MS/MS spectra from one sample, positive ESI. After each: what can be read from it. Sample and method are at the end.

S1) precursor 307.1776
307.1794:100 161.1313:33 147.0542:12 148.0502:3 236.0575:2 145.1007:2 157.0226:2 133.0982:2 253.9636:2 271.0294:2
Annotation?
The ion is C20H23N2O+. A better scan would help confirm this. tR 494 s.
Fragment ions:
307.1794 precursor
161.1313 C12H17+ (loss of C8H6N2O)
147.0542 C8H7N2O+ (loss of C12H16)
145.1007 C11H13+ (loss of C9H10N2O)

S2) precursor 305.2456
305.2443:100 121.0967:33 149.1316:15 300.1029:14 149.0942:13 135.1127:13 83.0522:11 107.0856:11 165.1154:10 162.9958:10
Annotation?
The ion is C20H33O2+. A better scan would help confirm this. tR 527 s.

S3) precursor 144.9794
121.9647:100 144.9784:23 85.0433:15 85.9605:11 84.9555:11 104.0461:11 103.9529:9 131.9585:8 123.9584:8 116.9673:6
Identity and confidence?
Reads as inorganic or metal-containing ion. tR 533 s.

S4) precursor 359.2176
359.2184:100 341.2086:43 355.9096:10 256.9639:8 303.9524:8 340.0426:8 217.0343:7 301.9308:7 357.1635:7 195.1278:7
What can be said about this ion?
The ion is C20H32NaO4+. A better scan would help confirm this. tR 533 s.

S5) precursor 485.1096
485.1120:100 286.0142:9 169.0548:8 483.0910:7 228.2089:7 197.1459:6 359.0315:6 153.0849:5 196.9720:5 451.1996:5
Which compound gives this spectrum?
Ion formula probably C23H21F3N2NaO3S+. Another ion of the same compound would help confirm this. tR 555 s.
Fragment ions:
485.1120 precursor
169.0548 C6H8F2N2Na+
153.0849 C5H14FN2S+

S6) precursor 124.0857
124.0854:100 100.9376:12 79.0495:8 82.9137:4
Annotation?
Ion formula probably C6H10N3+. A better scan would help confirm this. tR 561 s.

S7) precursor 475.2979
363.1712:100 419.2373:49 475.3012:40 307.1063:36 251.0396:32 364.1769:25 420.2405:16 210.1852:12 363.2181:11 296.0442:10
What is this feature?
Ion formula probably C28H44O4P+. tR 563 s.

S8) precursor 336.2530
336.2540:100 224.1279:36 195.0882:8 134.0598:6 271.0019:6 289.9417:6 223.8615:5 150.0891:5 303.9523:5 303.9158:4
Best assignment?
C20H34NO3+; most likely C20H33NO3 as [M+H]+. No structure assigned. tR 564 s.
Fragment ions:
336.2540 precursor
224.1279 C12H18NO3+ (loss of C8H16)
134.0598 C8H8NO+

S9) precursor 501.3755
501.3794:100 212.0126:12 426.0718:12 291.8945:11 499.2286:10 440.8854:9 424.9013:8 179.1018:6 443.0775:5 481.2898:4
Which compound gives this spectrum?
Ion formula probably C26H54NaO7+. Another ion of the same compound would help confirm this. tR 577 s.

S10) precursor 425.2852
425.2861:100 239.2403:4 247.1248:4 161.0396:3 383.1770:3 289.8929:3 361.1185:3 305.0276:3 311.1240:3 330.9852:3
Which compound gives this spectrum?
Ion formula probably C22H42NaO6+. Another ion of the same compound would help confirm this. tR 591 s.

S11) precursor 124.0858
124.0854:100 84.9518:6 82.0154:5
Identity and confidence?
Ion formula probably C6H10N3+. A better scan would help confirm this. tR 598 s.

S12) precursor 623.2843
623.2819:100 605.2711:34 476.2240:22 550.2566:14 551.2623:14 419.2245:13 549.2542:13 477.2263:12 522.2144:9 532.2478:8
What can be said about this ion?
Ion formula probably C36H39N4O6+. A better scan would help confirm this. tR 605 s.
Fragment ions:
623.2819 precursor
605.2711 C36H37N4O5+ (loss of H2O)
551.2623 C33H35N4O4+ (loss of C3H4O2)
550.2566 C35H36NO5+ (loss of CH3N3O)
532.2478 C35H34NO4+ (loss of CH5N3O2)
522.2144 C35H28N3O2+ (loss of CH11NO4)
Structure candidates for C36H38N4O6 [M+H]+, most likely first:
COC(=O)CCC1=C(C)c2cc3[nH]c(cc4[nH]c(cc5nc(cc1n2)C(CCC(=O)OC)=C5C)c(C1CO1)c4C)c(C1CO1)c3C: 0.09
COC(=O)CCc1c(C)c2cc3nc(cc4nc(cc5[nH]c(cc1[nH]2)c(CCC(=O)OC)c5C)C(CC=O)=C4C)C(CC=O)=C3C: 0.08
something else: 0.83

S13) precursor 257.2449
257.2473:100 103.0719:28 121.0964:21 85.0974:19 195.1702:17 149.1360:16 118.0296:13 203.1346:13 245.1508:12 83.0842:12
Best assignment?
The ion is C16H33O2+. A better scan would help confirm this. Much of the strong signal is not assigned to this ion. tR 608 s.

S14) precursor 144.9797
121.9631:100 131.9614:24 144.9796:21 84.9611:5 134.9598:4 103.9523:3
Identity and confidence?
Reads as inorganic or metal-containing ion. A better scan would help confirm this. tR 612 s.

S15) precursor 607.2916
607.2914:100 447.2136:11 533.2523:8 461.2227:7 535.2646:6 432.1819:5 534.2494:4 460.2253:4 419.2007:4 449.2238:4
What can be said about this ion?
Ion formula probably C36H39N4O5+. A better scan would help confirm this. tR 617 s.
Fragment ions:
607.2914 precursor
535.2646 C33H35N4O3+ (loss of C3H4O2)
533.2523 C33H33N4O3+ (loss of C3H6O2)
461.2227 C31H29N2O2+ (loss of C5H10N2O3)
419.2007 C30H27O2+ (loss of C6H12N4O3)
Structure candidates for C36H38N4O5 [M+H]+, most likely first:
C=CC1=C(C)C2=NC1=CC1=NC(=CC3=NC(=Cc4[nH]c(c(=C(C)O)c4C)=C2)C(C)=C3CCC(=O)OC)C(CCC(=O)OC)=C1C: 0.15
C=CC1=C(C)C2=NC1=Cc1[nH]c(c(=C(C)O)c1C)=CC1=NC(=CC3=NC(=C2)C(C)=C3CCC(=O)OC)C(CCC(=O)OC)=C1C: 0.13
C=Cc1c(C)c2cc3[nH]c(c(C)c3C=C)c(=O)c3nc(cc4[nH]c(cc1[nH]2)c(C)c4CCC(=O)OC)C(CCC(=O)OC)=C3C: 0.08
C=Cc1c(C)c2cc3nc(cc4[nH]c(cc5nc(cc1[nH]2)C1(C)OC51C=C)c(C)c4CCC(=O)OC)C(CCC(=O)OC)=C3C: 0.07
C=CC1=C(C)C2=NC1=CC1=C(O)C(C)(C=C)C(=CC3=NC(=CC4=NC(=C2)C(C)=C4CCC(=O)OC)C(CCC(=O)OC)=C3C)N1: 0.04
something else: 0.53

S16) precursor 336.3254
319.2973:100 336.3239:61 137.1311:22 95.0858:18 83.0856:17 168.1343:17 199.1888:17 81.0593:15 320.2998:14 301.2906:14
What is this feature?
Ion formula probably C22H42NO+. tR 642 s.

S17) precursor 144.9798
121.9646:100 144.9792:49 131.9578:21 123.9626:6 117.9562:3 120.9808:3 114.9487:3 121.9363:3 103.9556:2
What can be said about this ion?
Reads as inorganic or metal-containing ion. tR 645 s.

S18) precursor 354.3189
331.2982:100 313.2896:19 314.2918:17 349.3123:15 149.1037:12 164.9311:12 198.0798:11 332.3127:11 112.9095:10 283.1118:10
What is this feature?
No annotation. tR 650 s.

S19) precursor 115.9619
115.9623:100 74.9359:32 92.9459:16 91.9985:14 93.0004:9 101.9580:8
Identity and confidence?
Reads as inorganic or metal-containing ion. A better scan would help confirm this. tR 654 s.

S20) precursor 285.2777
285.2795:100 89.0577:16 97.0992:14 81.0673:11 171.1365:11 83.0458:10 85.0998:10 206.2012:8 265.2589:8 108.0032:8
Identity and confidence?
Ion formula probably C18H37O2+. tR 667 s.

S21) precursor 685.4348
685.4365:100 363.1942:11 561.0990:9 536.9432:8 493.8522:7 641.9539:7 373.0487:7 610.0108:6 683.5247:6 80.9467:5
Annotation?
The ion is C42H63NaO4P+. Another ion of the same compound would help confirm this. tR 682 s.

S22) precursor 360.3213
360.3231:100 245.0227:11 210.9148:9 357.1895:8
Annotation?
Ion formula probably C22H43NNaO+. Another ion of the same compound would help confirm this. tR 683 s.

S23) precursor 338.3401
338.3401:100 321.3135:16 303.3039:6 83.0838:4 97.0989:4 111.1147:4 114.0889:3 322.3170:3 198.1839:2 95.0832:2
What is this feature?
The ion is C22H44NO+. A better scan would help confirm this. tR 684 s.
Fragment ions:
338.3401 precursor
321.3135 C22H41O+ (loss of NH3)
303.3039 C22H39+ (loss of H2O + NH3)
198.1839 C12H24NO+ (loss of C10H20)

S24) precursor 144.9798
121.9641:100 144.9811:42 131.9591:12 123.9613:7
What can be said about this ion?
Reads as inorganic or metal-containing ion. A better scan would help confirm this. tR 689 s.

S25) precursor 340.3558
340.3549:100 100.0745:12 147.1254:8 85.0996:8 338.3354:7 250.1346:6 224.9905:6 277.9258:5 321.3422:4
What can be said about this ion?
Ion formula probably C22H46NO+. A better scan would help confirm this. tR 732 s.

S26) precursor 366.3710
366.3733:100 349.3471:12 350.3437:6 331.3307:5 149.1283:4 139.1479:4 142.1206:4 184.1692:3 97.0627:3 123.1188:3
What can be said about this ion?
Probably FA 24:1 amide, C24H47NO, as [M+H]+. tR 736 s.

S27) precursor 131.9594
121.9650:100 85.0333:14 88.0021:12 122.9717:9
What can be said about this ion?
Reads as inorganic or metal-containing ion. A better scan would help confirm this. tR 763 s.

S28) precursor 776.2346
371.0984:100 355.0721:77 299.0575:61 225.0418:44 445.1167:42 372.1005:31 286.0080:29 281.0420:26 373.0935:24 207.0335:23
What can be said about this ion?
Reads as siloxane background ion. A better scan would help confirm this. tR 765 s.

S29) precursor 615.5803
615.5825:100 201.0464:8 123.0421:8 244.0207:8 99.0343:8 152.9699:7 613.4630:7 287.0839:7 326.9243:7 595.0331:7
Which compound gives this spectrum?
Ion formula probably C38H76N2NaO2+. Another ion of the same compound would help confirm this. tR 780 s.

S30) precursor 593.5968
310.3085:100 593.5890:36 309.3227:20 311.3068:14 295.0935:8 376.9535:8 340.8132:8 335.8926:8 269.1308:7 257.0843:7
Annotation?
C38H77N2O2+; most likely C38H76N2O2 as [M+H]+. No structure assigned. tR 781 s.
Fragment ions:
311.3068 C19H39N2O+
310.3085 C20H40NO+
Structure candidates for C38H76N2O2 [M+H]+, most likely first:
CCCCCCCCCCCCCCCCCC(=O)NCCNC(=O)CCCCCCCCCCCCCCCCC: 0.44
CC(C)CCCCCCCCCCCCCCC(=O)NCCNC(=O)CCCCCCCCCCCCCCC(C)C: 0.10
something else: 0.46

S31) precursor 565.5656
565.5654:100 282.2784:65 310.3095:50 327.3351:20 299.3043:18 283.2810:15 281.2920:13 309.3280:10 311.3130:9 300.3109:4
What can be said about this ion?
[M+H]+ of C36H72N2O2; probably N-[2-(hexadecanoylamino)ethyl]octadecanamide, CCCCCCCCCCCCCCCCCC(=O)NCCNC(=O)CCCCCCCCCCCCCCC or a near isomer. Class: Fatty Acyls. tR 788 s.
Fragment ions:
565.5654 precursor
327.3351 C20H43N2O+
310.3095 C20H40NO+
309.3280 C20H41N2+
299.3043 C18H39N2O+
282.2784 C18H36NO+
281.2920 C18H37N2+
Structure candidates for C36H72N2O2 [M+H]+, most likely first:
N-[2-(hexadecanoylamino)ethyl]octadecanamide, CCCCCCCCCCCCCCCCCC(=O)NCCNC(=O)CCCCCCCCCCCCCCC: 0.73
something else: 0.27

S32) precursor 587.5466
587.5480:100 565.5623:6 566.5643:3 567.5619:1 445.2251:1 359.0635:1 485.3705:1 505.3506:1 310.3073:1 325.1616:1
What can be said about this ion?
The ion is C36H72N2NaO2+. Another ion of the same compound would help confirm this. tR 788 s.

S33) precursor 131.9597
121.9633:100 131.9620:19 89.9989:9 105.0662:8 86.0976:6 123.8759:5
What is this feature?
Reads as inorganic or metal-containing ion. A better scan would help confirm this. tR 803 s.

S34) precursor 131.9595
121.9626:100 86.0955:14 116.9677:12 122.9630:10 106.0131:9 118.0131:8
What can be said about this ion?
Reads as inorganic or metal-containing ion. A better scan would help confirm this. tR 836 s.

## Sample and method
Source: Citrus sinensis
Instrument: maXis 4G
Sample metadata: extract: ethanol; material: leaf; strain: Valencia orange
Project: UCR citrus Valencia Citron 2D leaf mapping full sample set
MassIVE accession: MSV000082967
